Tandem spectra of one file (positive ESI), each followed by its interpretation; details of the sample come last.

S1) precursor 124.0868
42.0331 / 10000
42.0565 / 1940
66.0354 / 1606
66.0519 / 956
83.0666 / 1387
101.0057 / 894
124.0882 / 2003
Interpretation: Ion formula probably C6H10N3+. Elutes at 2.4 min.
Assigned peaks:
  42.0331 = C2H4N+ (loss of C4H6N2)
Structure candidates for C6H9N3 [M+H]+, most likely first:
  0.30 2-amino-4,6-dimethylpyrimidine, Cc1cc(C)nc(N)n1
  0.05 2,5-dimethylpyrimidin-4-amine, Cc1ncc(C)c(N)n1
  0.65 other

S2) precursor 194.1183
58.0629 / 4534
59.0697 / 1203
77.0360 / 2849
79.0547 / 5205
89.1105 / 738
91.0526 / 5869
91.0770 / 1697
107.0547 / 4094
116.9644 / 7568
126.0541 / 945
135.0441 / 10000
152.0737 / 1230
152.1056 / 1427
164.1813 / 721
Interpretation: Ion formula C11H16NO2+; adduct and structure open. Some main peaks are unassigned, so the spectrum may be mixed. Elutes at 2.4 min.

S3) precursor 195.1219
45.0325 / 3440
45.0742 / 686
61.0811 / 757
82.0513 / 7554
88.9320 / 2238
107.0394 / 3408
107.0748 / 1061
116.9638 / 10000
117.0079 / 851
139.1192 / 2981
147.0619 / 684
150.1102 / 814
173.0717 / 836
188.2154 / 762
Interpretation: Ion formula probably C11H16NO2+. The selected precursor is its M+1 isotope peak. Elutes at 2.4 min.

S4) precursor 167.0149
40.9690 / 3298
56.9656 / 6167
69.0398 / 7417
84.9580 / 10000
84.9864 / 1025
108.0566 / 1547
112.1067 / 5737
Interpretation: Reads as inorganic or metal-containing ion. This scan alone may not settle the call. Elutes at 2.5 min.

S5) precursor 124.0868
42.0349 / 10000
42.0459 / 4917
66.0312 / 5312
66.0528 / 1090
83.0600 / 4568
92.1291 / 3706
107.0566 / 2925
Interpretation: Ion formula C6H10N3+; adduct and structure open. This scan alone may not settle the call. Elutes at 2.6 min.

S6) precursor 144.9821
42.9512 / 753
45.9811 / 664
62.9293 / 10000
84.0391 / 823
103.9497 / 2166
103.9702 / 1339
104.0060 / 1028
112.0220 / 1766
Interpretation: Reads as inorganic or metal-containing ion. Elutes at 2.6 min.

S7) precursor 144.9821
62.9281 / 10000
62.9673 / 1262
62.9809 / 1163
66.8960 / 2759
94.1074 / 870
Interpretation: Ion formula probably C2H7ClO3P+. Some main peaks are unassigned, so the spectrum may be mixed. Elutes at 2.7 min.

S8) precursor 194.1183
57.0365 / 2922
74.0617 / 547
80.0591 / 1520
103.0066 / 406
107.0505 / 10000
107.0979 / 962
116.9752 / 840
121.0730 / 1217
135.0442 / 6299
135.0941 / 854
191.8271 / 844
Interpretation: Ion formula probably C11H16NO2+. Elutes at 2.8 min.

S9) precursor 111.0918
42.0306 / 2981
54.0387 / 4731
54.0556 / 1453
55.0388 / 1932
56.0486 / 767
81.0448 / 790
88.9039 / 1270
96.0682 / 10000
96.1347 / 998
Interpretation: Ion formula C6H11N2+; adduct and structure open. Some main peaks are unassigned, so the spectrum may be mixed. Elutes at 2.8 min.

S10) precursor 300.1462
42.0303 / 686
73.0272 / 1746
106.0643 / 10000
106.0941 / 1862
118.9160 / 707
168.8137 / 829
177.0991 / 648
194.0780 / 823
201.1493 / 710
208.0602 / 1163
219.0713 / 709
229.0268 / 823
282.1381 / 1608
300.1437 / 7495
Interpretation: Small ions: 106.0643 C7H8N+. Elutes at 2.9 min.

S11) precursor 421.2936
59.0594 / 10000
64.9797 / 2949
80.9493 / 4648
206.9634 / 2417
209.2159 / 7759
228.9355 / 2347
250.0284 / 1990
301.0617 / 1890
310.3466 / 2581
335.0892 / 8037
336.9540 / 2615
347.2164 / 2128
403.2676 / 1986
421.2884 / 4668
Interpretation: Ion formula probably C23H42NaO5+. This ion alone may not settle the call. Some main peaks are unassigned, so the spectrum may be mixed. Elutes at 3.3 min.

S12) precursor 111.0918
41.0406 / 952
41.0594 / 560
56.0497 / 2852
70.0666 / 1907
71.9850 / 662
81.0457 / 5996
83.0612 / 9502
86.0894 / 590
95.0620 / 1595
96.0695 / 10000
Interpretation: Ion formula C6H11N2+; adduct and structure open. This scan alone may not settle the call. Elutes at 3.4 min.

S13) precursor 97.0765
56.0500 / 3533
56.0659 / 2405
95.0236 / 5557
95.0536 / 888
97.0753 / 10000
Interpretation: Ion formula probably C5H9N2+. Elutes at 3.4 min.

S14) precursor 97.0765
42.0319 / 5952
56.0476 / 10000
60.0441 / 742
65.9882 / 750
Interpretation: Ion formula probably C5H9N2+. Some main peaks are unassigned, so the spectrum may be mixed. Elutes at 3.6 min.

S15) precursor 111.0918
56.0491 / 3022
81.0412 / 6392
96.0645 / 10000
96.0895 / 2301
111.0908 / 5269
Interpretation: Ion formula C6H11N2+; adduct and structure open. Some main peaks are unassigned, so the spectrum may be mixed. Elutes at 3.7 min.

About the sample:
Species: Arabidopsis thaliana
Sample: method: Q-TOF positive MS/MS; genotype: transgenic line 133 (introduced gene)
Project: Metabolomics Workbench ST000320 - GNPS - Single treatment gene impact on Arabidopsis metabolites
